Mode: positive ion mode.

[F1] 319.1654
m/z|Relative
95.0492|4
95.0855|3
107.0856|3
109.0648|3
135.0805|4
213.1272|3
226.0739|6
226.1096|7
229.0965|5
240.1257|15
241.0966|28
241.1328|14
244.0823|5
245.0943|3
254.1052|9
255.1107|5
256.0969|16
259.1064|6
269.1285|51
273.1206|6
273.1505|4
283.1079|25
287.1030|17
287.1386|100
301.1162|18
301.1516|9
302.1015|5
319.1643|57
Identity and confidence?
Best ion formula, uncertain: C17H23N2O4+. A better scan would help confirm this. Estimated probability 0.77. Eluted at 296 s.
Peak formulas, by exact mass: 319.1643: C17H23N2O4+ precursor; 287.1386: C16H19N2O3+ (loss of CH4O); 269.1285: C16H17N2O2+ (loss of CH6O2); 256.0969: C15H14NO3+ (loss of C2H9NO); 241.1328: C15H17N2O+ (loss of C2H6O3); 241.0966: C14H13N2O2+ (loss of C3H10O2); 240.1257: C15H16N2O+•; 229.0965: C13H13N2O2+ (loss of C4H10O2); 95.0492: C6H7O+

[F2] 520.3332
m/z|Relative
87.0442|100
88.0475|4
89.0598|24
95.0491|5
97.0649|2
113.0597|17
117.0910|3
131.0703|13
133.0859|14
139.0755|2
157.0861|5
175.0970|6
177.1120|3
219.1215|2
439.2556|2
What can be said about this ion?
[M+NH4]+ of C22H46O12, probably undecaethylene glycol, OCCOCCOCCOCCOCCOCCOCCOCCOCCOCCOCCO. Likely class: Organooxygen compounds. Estimated probability 0.71. Eluted at 297 s.
Candidates for C22H46O12 [M+NH4]+, with the chance of each: undecaethylene glycol, OCCOCCOCCOCCOCCOCCOCCOCCOCCOCCOCCO (71%); something else (29%)
Peak formulas, by exact mass: 175.0970: C8H15O4+; 157.0861: C8H13O3+; 133.0859: C6H13O3+; 131.0703: C6H11O3+; 113.0597: C6H9O2+; 95.0491: C6H7O+; 89.0598: C4H9O2+; 87.0442: C4H7O2+

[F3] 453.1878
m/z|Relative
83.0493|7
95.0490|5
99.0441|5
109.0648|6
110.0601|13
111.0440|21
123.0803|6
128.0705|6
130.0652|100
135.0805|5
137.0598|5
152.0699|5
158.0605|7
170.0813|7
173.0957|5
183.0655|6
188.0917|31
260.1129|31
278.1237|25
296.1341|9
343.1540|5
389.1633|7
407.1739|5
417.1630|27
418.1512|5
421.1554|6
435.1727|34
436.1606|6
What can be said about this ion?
Fragments with one fitting formula: 173.0957 C12H13O+, 170.0813 C8H12NO3+, 137.0598 C8H9O2+, 130.0652 C9H8N+, 128.0705 C6H10NO2+, 123.0803 C8H11O+, 111.0440 C6H7O2+, 110.0601 C6H8NO+, 109.0648 C7H9O+, 99.0441 C5H7O2+, 95.0490 C6H7O+, 83.0493 C5H7O+. Eluted at 298 s.

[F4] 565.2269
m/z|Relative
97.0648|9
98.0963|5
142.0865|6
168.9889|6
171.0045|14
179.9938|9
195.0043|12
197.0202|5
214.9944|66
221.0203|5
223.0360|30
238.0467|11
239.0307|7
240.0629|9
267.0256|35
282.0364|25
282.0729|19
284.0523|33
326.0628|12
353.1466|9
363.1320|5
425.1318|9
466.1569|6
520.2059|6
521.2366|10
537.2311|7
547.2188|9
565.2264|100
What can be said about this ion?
Best ion formula, uncertain: C25H37N6O5S2+. Estimated probability 0.61. Eluted at 299 s.
Peak formulas, by exact mass: 565.2264: C25H37N6O5S2+ precursor; 537.2311: C24H37N6O4S2+ (loss of CO); 521.2366: C24H37N6O3S2+ (loss of CO2); 520.2059: C24H34N5O4S2+ (loss of CH3NO); 466.1569: C20H28N5O4S2+ (loss of C5H9NO); 425.1318: C18H25N4O4S2+; 353.1466: C16H25N4OS2+; 326.0628: C13H16N3O3S2+; 282.0729: C12H16N3OS2+; 240.0629: C10H14N3S2+; 221.0203: C10H9N2S2+; 179.9938: C8H6NS2+; 142.0865: C7H12NO2+; 98.0963: C6H12N+; 97.0648: C6H9O+

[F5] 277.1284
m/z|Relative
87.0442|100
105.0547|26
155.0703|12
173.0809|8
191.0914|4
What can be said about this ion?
[M+H]+ of C12H20O7; best candidate, uncertain: 3R-[3R-(3R-Hydroxybutyryloxy)-butyryloxy)buteric acid, CC(O)CC(=O)OC(C)CC(=O)OC(C)CC(=O)O. Estimated probability 0.54. Eluted at 300 s.
Candidates for C12H20O7 [M+H]+, with the chance of each: 3R-[3R-(3R-Hydroxybutyryloxy)-butyryloxy)buteric acid, CC(O)CC(=O)OC(C)CC(=O)OC(C)CC(=O)O (54%); something else (46%)
Peak formulas, by exact mass: 173.0809: C8H13O4+; 155.0703: C8H11O3+; 105.0547: C4H9O3+; 87.0442: C4H7O2+

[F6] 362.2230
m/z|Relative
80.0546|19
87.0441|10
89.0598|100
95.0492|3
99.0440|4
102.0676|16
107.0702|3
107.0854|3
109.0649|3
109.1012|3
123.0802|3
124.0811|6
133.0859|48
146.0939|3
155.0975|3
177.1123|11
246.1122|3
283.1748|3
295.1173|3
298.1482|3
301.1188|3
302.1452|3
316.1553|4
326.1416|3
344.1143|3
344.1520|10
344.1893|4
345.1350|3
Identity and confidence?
Fragments with one fitting formula: 133.0859 C6H13O3+, 89.0598 C4H9O2+, 87.0441 C4H7O2+. Eluted at 300 s.

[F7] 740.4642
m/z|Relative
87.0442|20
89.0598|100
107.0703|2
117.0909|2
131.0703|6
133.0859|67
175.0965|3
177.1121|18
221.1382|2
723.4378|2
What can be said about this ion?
[M+NH4]+ of C32H66O17, probably HO-PEG16-OH, OCCOCCOCCOCCOCCOCCOCCOCCOCCOCCOCCOCCOCCOCCOCCOCCO. Likely class: Organooxygen compounds. Estimated probability 0.84. Eluted at 301 s.
Candidates for C32H66O17 [M+NH4]+, with the chance of each: HO-PEG16-OH, OCCOCCOCCOCCOCCOCCOCCOCCOCCOCCOCCOCCOCCOCCOCCOCCO (84%); something else (16%)
Peak formulas, by exact mass: 177.1121: C8H17O4+; 133.0859: C6H13O3+; 131.0703: C6H11O3+; 89.0598: C4H9O2+; 87.0442: C4H7O2+

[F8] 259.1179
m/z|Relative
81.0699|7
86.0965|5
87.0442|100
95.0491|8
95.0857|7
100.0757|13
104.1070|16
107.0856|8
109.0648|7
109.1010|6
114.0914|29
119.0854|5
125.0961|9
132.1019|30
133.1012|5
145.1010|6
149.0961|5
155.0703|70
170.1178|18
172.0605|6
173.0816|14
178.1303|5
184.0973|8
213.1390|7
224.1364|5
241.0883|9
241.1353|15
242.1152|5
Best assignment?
Best ion formula, uncertain: C12H19O6+. Estimated probability 0.51. Eluted at 301 s.
Candidates for C12H18O6 [M+H]+, with the chance of each: 4,8,12-trimethyl-1,5,9-trioxacyclododecane-2,6,10-trione, CC1CC(=O)OC(C)CC(=O)OC(C)CC(=O)O1 (10%); CC(=O)C1(C)CC2(O)OC(C)(C(C)=O)OC2(C)O1 (9%); something else (81%)
Peak formulas, by exact mass: 173.0816: C8H13O4+ (loss of C4H6O2); 155.0703: C8H11O3+; 149.0961: C10H13O+; 145.1010: C11H13+; 133.1012: C10H13+; 125.0961: C8H13O+; 119.0854: C9H11+; 109.1010: C8H13+; 109.0648: C7H9O+; 107.0856: C8H11+; 95.0857: C7H11+; 95.0491: C6H7O+; 87.0442: C4H7O2+; 81.0699: C6H9+

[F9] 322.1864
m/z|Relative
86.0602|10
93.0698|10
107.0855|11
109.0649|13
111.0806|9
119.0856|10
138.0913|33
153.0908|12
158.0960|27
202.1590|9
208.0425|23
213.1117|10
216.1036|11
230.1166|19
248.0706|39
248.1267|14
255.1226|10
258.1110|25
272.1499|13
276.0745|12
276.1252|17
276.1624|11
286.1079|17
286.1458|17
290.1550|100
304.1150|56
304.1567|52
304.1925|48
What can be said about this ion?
Best ion formula, uncertain: C14H28NO7+. The call may need more than this one scan. Eluted at 302 s.

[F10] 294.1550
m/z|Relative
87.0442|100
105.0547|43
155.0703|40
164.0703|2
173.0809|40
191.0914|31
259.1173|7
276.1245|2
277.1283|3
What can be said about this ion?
[M+NH4]+ of C12H20O7; best candidate, uncertain: 3R-[3R-(3R-Hydroxybutyryloxy)-butyryloxy)buteric acid, CC(O)CC(=O)OC(C)CC(=O)OC(C)CC(=O)O. Likely class: Carboxylic acids and derivatives. Estimated probability 0.70. Eluted at 302 s.
Candidates for C12H20O7 [M+NH4]+, with the chance of each: 3R-[3R-(3R-Hydroxybutyryloxy)-butyryloxy)buteric acid, CC(O)CC(=O)OC(C)CC(=O)OC(C)CC(=O)O (70%); something else (30%)
Peak formulas, by exact mass: 259.1173: C12H19O6+ (loss of H2O + NH3); 191.0914: C8H15O5+; 173.0809: C8H13O4+; 155.0703: C8H11O3+; 105.0547: C4H9O3+; 87.0442: C4H7O2+

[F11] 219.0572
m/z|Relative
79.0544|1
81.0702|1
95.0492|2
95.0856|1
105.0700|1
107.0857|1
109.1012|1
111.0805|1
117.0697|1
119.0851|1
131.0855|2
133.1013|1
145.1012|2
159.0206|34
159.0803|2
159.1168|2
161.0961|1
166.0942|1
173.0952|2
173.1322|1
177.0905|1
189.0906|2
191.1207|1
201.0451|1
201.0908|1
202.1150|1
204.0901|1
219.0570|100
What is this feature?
Composition C12H12O2P+; not identified further. Eluted at 303 s.

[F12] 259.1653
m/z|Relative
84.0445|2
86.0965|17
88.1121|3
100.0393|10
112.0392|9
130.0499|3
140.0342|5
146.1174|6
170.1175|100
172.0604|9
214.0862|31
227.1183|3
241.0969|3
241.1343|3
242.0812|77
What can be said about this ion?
Ion C12H23N2O4+, likely [M+H]+ of C12H22N2O4; structure open. Likely class: Carboxylic acids and derivatives. Estimated probability 0.87. Eluted at 304 s.
Candidates for C12H22N2O4 [M+H]+, with the chance of each: CC(C)CCNC(=O)CCC(=O)NC(C)C(=O)O (23%); 2-[[4-oxo-4-(pentylamino)butanoyl]amino]propanoic acid, CCCCCNC(=O)CCC(=O)NC(C)C(=O)O (18%); something else (59%)
Peak formulas, by exact mass: 172.0604: C7H10NO4+ (loss of C5H13N); 170.1175: C9H16NO2+ (loss of C3H7NO2); 146.1174: C7H16NO2+; 140.0342: C6H6NO3+; 112.0392: C5H6NO2+; 100.0393: C4H6NO2+; 86.0965: C5H12N+

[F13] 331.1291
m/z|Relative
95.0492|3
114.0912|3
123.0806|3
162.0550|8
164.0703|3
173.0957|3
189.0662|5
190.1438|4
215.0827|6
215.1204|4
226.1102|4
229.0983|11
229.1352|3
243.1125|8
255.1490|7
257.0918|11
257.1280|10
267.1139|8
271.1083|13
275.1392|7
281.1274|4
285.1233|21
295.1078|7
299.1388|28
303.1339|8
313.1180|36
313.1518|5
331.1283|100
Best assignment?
Composition C17H19N2O5+; not identified further. A better scan would help confirm this. Estimated probability 0.96. Eluted at 305 s.
Peak formulas, by exact mass: 331.1283: C17H19N2O5+ precursor; 313.1180: C17H17N2O4+ (loss of H2O); 303.1339: C16H19N2O4+ (loss of CO); 295.1078: C17H15N2O3+ (loss of 2 H2O); 285.1233: C16H17N2O3+ (loss of CH2O2); 275.1392: C15H19N2O3+ (loss of C2O2); 271.1083: C15H15N2O3+ (loss of C2H4O2); 257.1280: C15H17N2O2+ (loss of C2H2O3); 257.0918: C14H13N2O3+ (loss of C3H6O2); 243.1125: C14H15N2O2+ (loss of C3H4O3); 226.1102: C14H14N2O+•; 189.0662: C10H9N2O2+; 173.0957: C12H13O+; 164.0703: C9H10NO2+; 162.0550: C9H8NO2+; 123.0806: C8H11O+; 114.0912: C6H12NO+; 95.0492: C6H7O+

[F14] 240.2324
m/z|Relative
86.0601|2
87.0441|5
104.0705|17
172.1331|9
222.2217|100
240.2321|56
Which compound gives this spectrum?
Best ion formula, uncertain: C15H30NO+. Estimated probability 0.85. Eluted at 307 s.
Peak formulas, by exact mass: 240.2321: C15H30NO+ precursor; 222.2217: C15H28N+ (loss of H2O)

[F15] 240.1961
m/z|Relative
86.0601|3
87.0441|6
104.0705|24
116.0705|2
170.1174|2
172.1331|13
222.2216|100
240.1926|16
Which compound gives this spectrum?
Ion C14H26NO2+, likely [M+H]+ of C14H25NO2; structure open. Eluted at 307 s.

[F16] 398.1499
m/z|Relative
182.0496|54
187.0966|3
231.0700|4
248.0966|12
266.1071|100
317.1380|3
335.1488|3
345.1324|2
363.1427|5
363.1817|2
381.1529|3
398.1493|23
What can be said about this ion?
[M+H]+ of C16H23N5O5S; a weak lead is 2-Methylthioribosyl-trans-zeatin, CSc1nc(NCC=C(C)CO)c2ncn(C3OC(CO)C(O)C3O)c2n1 or something close to it. Estimated probability 0.51. Eluted at 307 s.
Candidates for C16H23N5O5S [M+H]+, with the chance of each: 2-Methylthioribosyl-trans-zeatin, CSc1nc(NCC=C(C)CO)c2ncn(C3OC(CO)C(O)C3O)c2n1 (27%); something else (73%)
Peak formulas, by exact mass: 398.1493: C16H24N5O5S+ precursor; 266.1071: C11H16N5OS+; 248.0966: C11H14N5S+; 231.0700: C11H11N4S+; 182.0496: C6H8N5S+

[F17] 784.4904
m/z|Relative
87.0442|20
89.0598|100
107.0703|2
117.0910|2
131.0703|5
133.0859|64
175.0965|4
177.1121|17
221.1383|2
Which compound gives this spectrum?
[M+NH4]+ of C34H70O18, probably HO-PEG17-OH, OCCOCCOCCOCCOCCOCCOCCOCCOCCOCCOCCOCCOCCOCCOCCOCCOCCO. Likely class: Organooxygen compounds. Estimated probability 0.87. Eluted at 307 s.
Candidates for C34H70O18 [M+NH4]+, with the chance of each: HO-PEG17-OH, OCCOCCOCCOCCOCCOCCOCCOCCOCCOCCOCCOCCOCCOCCOCCOCCOCCO (87%); something else (13%)
Peak formulas, by exact mass: 177.1121: C8H17O4+; 175.0965: C8H15O4+; 133.0859: C6H13O3+; 131.0703: C6H11O3+; 89.0598: C4H9O2+; 87.0442: C4H7O2+

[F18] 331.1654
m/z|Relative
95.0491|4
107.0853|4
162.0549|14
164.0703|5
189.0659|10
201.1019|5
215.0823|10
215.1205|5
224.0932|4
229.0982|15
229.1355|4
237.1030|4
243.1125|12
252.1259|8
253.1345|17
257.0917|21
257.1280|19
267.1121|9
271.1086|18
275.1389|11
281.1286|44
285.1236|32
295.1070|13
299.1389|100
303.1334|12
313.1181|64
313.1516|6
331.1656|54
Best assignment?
Ion C18H23N2O4+, likely [M+H]+ of C18H22N2O4; structure open. Estimated probability 0.77. Eluted at 308 s.
Peak formulas, by exact mass: 331.1656: C18H23N2O4+ precursor; 303.1334: C16H19N2O4+ (loss of C2H4); 299.1389: C17H19N2O3+ (loss of CH4O); 285.1236: C16H17N2O3+ (loss of C2H6O); 281.1286: C17H17N2O2+ (loss of CH6O2); 275.1389: C15H19N2O3+ (loss of C3H4O); 271.1086: C15H15N2O3+ (loss of C3H8O); 267.1121: C16H15N2O2+ (loss of C2H8O2); 257.1280: C15H17N2O2+ (loss of C3H6O2); 257.0917: C14H13N2O3+ (loss of C4H10O); 243.1125: C14H15N2O2+ (loss of C4H8O2); 237.1030: C15H13N2O+ (loss of C3H10O3); 215.0823: C12H11N2O2+; 201.1019: C12H13N2O+; 189.0659: C10H9N2O2+; 164.0703: C9H10NO2+; 162.0549: C9H8NO2+

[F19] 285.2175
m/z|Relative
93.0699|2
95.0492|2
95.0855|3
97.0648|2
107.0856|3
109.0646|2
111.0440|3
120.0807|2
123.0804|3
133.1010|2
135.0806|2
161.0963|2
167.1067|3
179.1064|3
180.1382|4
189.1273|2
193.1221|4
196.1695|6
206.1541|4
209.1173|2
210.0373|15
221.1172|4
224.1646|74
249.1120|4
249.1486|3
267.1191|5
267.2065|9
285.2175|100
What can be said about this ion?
Best ion formula, uncertain: C15H29N2O3+. The call may need more than this one scan. Estimated probability 0.59. Eluted at 309 s.
Peak formulas, by exact mass: 285.2175: C15H29N2O3+ precursor; 267.2065: C15H27N2O2+ (loss of H2O); 224.1646: C13H22NO2+ (loss of C2H7NO); 206.1541: C13H20NO+ (loss of C2H9NO2); 196.1695: C12H22NO+ (loss of C3H7NO2); 193.1221: C12H17O2+ (loss of C3H12N2O); 180.1382: C11H18NO+; 123.0804: C8H11O+

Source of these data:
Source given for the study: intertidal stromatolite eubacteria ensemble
Acquired on: Q Exactive
Preparation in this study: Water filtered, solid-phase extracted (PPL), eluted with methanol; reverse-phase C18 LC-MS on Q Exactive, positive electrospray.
Material: pool water (dissolved organic matter)
Setting: stromatolite barrage pool
Method: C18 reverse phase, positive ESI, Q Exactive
Extract: methanol (100%)
Site: S10
Data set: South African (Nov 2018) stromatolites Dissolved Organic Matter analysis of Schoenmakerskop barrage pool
